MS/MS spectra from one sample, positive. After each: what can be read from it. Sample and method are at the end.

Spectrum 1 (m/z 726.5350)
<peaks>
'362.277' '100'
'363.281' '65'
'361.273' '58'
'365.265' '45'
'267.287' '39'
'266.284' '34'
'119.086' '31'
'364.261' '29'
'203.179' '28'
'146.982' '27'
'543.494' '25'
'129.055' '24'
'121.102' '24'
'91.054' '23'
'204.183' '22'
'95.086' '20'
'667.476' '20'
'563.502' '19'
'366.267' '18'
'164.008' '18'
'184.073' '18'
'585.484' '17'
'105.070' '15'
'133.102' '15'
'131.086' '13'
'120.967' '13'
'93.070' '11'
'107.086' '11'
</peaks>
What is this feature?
Low-mass fragments fit 133.102 C10H13+, 131.086 C10H11+, 121.102 C9H13+, 119.086 C9H11+, 107.086 C8H11+, 105.070 C8H9+, 95.086 C7H11+, 93.070 C7H9+, 91.054 C7H7+. No formula scored well. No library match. RT = 55.4 min

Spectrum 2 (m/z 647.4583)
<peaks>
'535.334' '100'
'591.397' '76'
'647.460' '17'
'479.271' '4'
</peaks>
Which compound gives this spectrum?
Likely Irgafos 168, CC(C)(C)c1ccc(OP(Oc2ccc(C(C)(C)C)cc2C(C)(C)C)Oc2ccc(C(C)(C)C)cc2C(C)(C)C)c(C(C)(C)C)c1 or a close isomer (C42H63O3P, [M+H]+). Class: Benzene and substituted derivatives. Estimated probability 0.72. RT = 56.1 min.
Peak assignments: 479.271 C30H40O3P+ loss of C12H24 | 535.334 C34H48O3P+ loss of C8H16 | 591.397 C38H56O3P+ loss of C4H8 | 647.460 C42H64O3P+ precursor
Possible structures for C42H63O3P [M+H]+ (probability): Irgafos 168, CC(C)(C)c1ccc(OP(Oc2ccc(C(C)(C)C)cc2C(C)(C)C)Oc2ccc(C(C)(C)C)cc2C(C)(C)C)c(C(C)(C)C)c1 41% | other 59%

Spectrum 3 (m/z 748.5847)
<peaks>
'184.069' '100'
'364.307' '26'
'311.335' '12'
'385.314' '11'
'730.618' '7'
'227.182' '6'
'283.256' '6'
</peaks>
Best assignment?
Ion formula C41H83NO8P+; adduct and structure open. Some main peaks are unassigned, so the spectrum may be mixed. RT = 56.4 min

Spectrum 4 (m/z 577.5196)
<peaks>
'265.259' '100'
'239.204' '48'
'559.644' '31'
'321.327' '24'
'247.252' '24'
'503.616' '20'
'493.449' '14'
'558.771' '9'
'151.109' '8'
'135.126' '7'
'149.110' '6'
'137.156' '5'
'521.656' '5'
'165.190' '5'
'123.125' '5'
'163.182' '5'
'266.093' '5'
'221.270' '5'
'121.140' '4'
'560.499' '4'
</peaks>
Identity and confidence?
Ion formula C37H69O4+; adduct and structure open. A better scan would help confirm this. RT = 56.1 min

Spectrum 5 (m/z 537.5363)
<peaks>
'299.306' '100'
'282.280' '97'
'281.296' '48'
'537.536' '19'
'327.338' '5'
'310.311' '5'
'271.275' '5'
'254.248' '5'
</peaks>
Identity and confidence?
Tentatively N-[2-(hexadecanoylamino)ethyl]hexadecanamide, CCCCCCCCCCCCCCCC(=O)NCCNC(=O)CCCCCCCCCCCCCCC or a related isomer (C34H68N2O2, [M+H]+). Class: Fatty Acyls. Estimated probability 0.59. RT = 57.2 min.
Peak assignments: 254.248 C16H32NO+ | 271.275 C16H35N2O+ | 281.296 C18H37N2+ | 282.280 C18H36NO+ | 299.306 C18H39N2O+ | 310.311 C20H40NO+ | 327.338 C20H43N2O+ | 537.536 C34H69N2O2+ precursor
Possible structures for C34H68N2O2 [M+H]+ (probability): N-[2-(hexadecanoylamino)ethyl]hexadecanamide, CCCCCCCCCCCCCCCC(=O)NCCNC(=O)CCCCCCCCCCCCCCC 59% | 2-hexyl-N-[2-(2-hexyldecanoylamino)ethyl]decanamide, CCCCCCCCC(CCCCCC)C(=O)NCCNC(=O)C(CCCCCC)CCCCCCCC 4% | other 37%

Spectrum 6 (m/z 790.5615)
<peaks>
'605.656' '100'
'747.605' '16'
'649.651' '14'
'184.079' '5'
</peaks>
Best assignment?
Ion formula probably C42H81NO10P+. A better scan would help confirm this. Some main peaks are unassigned, so the spectrum may be mixed. RT = 57.4 min

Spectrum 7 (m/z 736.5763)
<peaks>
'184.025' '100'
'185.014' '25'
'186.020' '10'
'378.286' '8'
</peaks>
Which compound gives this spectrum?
Candidate ion formulas, none certain: C40H84NO6P2+ (score 0.20, explains 93%). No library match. RT = 55.3 min

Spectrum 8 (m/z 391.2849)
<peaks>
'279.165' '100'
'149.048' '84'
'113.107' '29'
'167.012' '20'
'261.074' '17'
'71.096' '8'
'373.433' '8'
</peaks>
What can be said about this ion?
Ion C24H39O4+, likely [M+H]+ of C24H38O4; structure open. Some main peaks are unassigned, so the spectrum may be mixed. RT = 57.3 min

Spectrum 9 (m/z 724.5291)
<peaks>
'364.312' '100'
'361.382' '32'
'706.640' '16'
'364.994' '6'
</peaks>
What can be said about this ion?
Ion formula C41H75NO7P+; adduct and structure open. Class: Glycerophospholipids. A better scan would help confirm this. Estimated probability 0.98. RT = 55.3 min.
Peak assignments: 361.382 C26H49+

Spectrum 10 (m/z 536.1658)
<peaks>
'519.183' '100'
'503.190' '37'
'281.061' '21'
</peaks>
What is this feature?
Reads as siloxane background ion. A better scan would help confirm this. Estimated probability 0.93. RT = 55.9 min

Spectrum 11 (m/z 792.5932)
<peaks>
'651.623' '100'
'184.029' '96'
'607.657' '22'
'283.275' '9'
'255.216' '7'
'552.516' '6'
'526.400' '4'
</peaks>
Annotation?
Ion formula probably C46H83NO7P+. A better scan would help confirm this. RT = 55.3 min

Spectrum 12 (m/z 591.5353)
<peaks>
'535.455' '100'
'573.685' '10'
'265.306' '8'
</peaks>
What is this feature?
Ion formula probably C38H71O4+. A better scan would help confirm this. Some main peaks are unassigned, so the spectrum may be mixed. RT = 57.7 min

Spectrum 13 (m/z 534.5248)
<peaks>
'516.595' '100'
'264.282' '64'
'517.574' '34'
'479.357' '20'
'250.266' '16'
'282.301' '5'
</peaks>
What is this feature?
Ion formula C35H68NO2+; adduct and structure open. A better scan would help confirm this. Some main peaks are unassigned, so the spectrum may be mixed. RT = 57.5 min

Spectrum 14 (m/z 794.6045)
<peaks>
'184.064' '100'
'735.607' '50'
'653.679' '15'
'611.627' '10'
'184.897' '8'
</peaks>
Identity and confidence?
Ion formula probably C46H85NO7P+. A better scan would help confirm this. Estimated probability 0.64. RT = 55.5 min.
Peak assignments: 735.607 C45H84O5P+ loss of CHNO2

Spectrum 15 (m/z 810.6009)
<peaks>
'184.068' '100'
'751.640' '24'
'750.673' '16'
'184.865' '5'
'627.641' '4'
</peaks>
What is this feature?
Ion formula C46H85NO8P+; adduct and structure open. Some main peaks are unassigned, so the spectrum may be mixed. RT = 56.3 min

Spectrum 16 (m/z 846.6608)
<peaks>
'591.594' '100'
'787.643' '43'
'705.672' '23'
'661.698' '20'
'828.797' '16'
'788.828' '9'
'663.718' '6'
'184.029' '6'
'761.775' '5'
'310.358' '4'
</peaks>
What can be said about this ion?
Ion formula probably C54H88NO6+. A better scan would help confirm this. Estimated probability 0.74. RT = 56.4 min.
Peak assignments: 787.643 C52H85NO4+•

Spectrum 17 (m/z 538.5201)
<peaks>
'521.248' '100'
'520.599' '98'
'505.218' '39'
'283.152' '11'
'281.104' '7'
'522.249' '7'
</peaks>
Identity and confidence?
Ion formula probably C34H68NO3+. Some main peaks are unassigned, so the spectrum may be mixed. RT = 55.8 min

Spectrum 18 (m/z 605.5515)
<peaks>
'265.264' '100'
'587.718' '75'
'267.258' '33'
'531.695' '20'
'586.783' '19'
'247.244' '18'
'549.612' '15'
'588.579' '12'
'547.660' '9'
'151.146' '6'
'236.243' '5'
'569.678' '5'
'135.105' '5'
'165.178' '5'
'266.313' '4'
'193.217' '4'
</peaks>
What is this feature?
Ion formula probably C39H73O4+. RT = 55.2 min

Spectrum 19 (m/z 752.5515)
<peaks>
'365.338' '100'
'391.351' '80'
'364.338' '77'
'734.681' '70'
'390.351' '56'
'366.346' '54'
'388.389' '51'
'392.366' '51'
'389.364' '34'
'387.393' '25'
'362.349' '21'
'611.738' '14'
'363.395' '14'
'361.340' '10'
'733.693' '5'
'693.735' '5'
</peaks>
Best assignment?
Ion formula probably C43H77NO7P+. The selected precursor is its M+2 isotope peak. RT = 55.8 min

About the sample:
Organism or sample type: Homo sapiens
Acquired on: LTQ Orbitrap Velos
Study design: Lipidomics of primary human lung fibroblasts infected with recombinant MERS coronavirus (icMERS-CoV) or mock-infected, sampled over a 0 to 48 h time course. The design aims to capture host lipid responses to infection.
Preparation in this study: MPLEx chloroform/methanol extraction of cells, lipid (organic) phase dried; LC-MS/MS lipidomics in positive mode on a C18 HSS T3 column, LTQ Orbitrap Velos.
Treatment: mock infection (control)
Time: 0 h
Material: primary lung fibroblasts
Method: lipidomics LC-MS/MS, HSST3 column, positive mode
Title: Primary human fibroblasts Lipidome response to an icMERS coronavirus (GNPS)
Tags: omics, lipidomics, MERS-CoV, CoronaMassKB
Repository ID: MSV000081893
